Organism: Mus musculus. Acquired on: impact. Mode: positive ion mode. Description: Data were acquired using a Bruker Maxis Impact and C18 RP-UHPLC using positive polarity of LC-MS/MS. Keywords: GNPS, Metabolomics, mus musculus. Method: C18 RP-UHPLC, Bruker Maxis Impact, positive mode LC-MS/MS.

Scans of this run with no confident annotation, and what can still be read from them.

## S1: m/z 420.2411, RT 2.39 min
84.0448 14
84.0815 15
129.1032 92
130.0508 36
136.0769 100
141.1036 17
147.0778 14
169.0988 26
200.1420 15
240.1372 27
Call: Low-mass fragments fit 130.0508 C5H8NO3+, 129.1032 C6H13N2O+, 84.0815 C5H10N+, 84.0448 C4H6NO+. No formula scored well. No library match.

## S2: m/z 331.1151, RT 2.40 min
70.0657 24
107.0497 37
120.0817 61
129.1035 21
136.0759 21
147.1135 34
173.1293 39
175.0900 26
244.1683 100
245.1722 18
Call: Ion formula probably C17H19N2O3S+. A better scan would help confirm this.

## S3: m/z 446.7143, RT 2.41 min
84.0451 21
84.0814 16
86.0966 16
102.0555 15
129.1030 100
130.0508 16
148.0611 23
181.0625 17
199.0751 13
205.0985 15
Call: Low-mass fragments fit 130.0508 C5H8NO3+, 129.1030 C6H13N2O+, 102.0555 C4H8NO2+, 86.0966 C5H12N+, 84.0814 C5H10N+, 84.0451 C4H6NO+. No formula scored well. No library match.

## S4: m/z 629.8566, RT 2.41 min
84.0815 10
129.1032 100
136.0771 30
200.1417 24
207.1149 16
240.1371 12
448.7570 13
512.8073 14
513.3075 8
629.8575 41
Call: Low-mass fragments fit 129.1032 C6H13N2O+, 84.0815 C5H10N+. No formula scored well. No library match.

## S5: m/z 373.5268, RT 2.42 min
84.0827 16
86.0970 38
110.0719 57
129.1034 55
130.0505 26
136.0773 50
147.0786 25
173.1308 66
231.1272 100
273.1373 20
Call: Low-mass fragments fit 130.0505 C5H8NO3+, 129.1034 C6H13N2O+, 86.0970 C5H12N+. No formula scored well. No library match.

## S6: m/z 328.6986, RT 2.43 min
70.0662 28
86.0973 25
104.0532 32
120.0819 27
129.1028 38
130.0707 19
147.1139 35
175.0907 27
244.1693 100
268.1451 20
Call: Low-mass fragments fit 86.0973 C5H12N+, 70.0662 C4H8N+. No formula scored well. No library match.

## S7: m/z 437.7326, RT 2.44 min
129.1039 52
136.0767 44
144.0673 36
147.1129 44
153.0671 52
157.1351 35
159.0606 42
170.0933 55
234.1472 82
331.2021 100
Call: Low-mass fragments fit 147.1129 C6H15N2O2+, 136.0767 C8H10NO+. No formula scored well. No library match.

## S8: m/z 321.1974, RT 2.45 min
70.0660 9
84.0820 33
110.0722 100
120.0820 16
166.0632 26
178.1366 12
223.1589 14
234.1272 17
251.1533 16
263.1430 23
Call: Low-mass fragments fit 70.0660 C4H8N+. No formula scored well. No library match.

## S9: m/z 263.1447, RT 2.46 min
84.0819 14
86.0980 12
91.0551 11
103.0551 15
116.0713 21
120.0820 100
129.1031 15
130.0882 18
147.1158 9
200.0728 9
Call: Low-mass fragments fit 129.1031 C6H13N2O+, 116.0713 C5H10NO2+, 103.0551 C8H7+, 91.0551 C7H7+. No formula scored well. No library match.

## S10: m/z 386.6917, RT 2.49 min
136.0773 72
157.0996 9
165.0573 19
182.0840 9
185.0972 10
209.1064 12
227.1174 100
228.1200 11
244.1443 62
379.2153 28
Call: No formula scored well. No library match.

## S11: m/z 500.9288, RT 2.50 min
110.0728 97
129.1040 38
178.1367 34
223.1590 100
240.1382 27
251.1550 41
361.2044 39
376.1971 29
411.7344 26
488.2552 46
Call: No formula scored well. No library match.

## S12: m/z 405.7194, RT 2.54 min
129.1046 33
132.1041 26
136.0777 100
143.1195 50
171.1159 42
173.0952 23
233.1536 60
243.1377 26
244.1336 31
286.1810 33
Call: No formula scored well. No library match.

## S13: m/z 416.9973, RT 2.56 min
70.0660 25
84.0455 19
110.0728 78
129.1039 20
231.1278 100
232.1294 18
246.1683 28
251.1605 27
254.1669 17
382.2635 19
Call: Low-mass fragments fit 70.0660 C4H8N+. No formula scored well. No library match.

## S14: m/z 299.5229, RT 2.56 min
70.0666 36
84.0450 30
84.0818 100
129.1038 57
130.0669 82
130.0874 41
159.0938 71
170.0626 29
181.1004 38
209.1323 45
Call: Low-mass fragments fit 84.0818 C5H10N+, 84.0450 C4H6NO+. No formula scored well. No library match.

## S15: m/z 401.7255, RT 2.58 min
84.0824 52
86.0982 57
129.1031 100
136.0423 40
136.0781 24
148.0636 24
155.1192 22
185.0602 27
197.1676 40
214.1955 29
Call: Low-mass fragments fit 129.1031 C6H13N2O+. No formula scored well. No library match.
